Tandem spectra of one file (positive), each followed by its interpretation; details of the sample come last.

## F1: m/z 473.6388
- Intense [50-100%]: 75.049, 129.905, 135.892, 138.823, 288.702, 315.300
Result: Likely inorganic or metal-containing ion. It comes off at 1451 s. CE 55.

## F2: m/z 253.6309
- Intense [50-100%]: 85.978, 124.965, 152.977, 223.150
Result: Likely inorganic or metal-containing ion. It comes off at 1455 s. CE 55.

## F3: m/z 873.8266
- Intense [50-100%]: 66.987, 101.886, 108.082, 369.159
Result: Best ion formula, uncertain: C57H109O5+. Some main peaks are unassigned, so the spectrum may be mixed. It comes off at 1473 s. CE 55.

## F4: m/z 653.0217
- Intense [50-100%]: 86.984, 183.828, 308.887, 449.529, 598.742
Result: Likely inorganic or metal-containing ion. It comes off at 1494 s. CE 55.

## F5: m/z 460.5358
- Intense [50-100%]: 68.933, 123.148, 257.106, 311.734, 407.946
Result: Likely inorganic or metal-containing ion. It comes off at 1513 s. CE 55.

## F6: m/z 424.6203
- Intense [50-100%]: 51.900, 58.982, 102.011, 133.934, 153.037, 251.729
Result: Likely inorganic or metal-containing ion. It comes off at 1515 s. CE 55.

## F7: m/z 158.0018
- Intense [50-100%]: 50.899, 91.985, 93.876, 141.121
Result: Likely inorganic or metal-containing ion. It comes off at 1533 s. CE 55.

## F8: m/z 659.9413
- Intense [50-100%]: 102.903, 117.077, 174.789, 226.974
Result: Likely inorganic or metal-containing ion. It comes off at 1534 s. CE 55.

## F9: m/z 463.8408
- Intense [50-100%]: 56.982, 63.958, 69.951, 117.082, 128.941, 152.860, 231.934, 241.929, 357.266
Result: Likely inorganic or metal-containing ion. It comes off at 1538 s. CE 55.

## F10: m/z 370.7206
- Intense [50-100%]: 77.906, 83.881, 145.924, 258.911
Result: Likely inorganic or metal-containing ion. It comes off at 1543 s. CE 55.

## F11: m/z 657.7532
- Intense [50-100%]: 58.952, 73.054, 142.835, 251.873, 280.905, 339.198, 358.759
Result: Likely inorganic or metal-containing ion. It comes off at 1585 s. CE 55.

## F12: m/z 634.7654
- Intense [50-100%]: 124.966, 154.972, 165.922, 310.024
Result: Likely inorganic or metal-containing ion. It comes off at 1590 s. CE 55.

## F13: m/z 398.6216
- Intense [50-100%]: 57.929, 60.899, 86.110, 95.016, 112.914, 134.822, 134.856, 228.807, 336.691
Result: Likely inorganic or metal-containing ion. It comes off at 1601 s. CE 55.

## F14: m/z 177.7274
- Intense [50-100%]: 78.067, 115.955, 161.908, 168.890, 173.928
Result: Likely inorganic or metal-containing ion. It comes off at 1628 s. CE 55.

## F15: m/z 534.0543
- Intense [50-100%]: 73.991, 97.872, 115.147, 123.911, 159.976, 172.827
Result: Likely inorganic or metal-containing ion. It comes off at 1645 s. CE 55.

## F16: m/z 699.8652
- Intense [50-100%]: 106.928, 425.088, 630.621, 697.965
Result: Likely inorganic or metal-containing ion. It comes off at 1666 s. CE 55.

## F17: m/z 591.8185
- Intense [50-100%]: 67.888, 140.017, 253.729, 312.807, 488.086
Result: Likely inorganic or metal-containing ion. It comes off at 1690 s. CE 55.

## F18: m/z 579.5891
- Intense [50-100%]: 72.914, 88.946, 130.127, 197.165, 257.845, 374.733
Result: Likely inorganic or metal-containing ion. It comes off at 1711 s. CE 55.

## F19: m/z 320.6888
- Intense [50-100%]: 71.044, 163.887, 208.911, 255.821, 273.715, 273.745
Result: Likely inorganic or metal-containing ion. It comes off at 1713 s. CE 55.

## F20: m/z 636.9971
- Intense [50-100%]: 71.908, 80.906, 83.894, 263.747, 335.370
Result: Likely inorganic or metal-containing ion. It comes off at 1715 s. CE 55.

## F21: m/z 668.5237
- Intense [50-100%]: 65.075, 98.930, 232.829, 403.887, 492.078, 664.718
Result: Likely inorganic or metal-containing ion. It comes off at 1738 s. CE 55.

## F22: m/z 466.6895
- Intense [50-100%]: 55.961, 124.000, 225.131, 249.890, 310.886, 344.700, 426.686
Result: Likely inorganic or metal-containing ion. It comes off at 1765 s. CE 55.

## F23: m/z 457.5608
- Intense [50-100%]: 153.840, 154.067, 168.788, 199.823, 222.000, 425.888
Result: Likely inorganic or metal-containing ion. It comes off at 1769 s. CE 55.

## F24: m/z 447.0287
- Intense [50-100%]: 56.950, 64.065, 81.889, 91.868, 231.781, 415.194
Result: Likely inorganic or metal-containing ion. It comes off at 1780 s. CE 55.

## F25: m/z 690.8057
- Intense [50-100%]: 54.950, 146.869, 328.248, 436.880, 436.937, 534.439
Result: Likely inorganic or metal-containing ion. It comes off at 1790 s. CE 55.

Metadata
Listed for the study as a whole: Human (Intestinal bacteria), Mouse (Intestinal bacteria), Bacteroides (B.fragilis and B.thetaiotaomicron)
MS platform: Thermo Q-Exactive HF
Sample metadata: method: Fmoc-derivatization-LC-HRMS; time: 24 h; treatment: 13C-labelled inulin tracer; material: culture medium supernatant
Study: Investigation of polyamine biosynthesis and metabolism in gut microbiome by stale isotope resolved metabolomics
Repository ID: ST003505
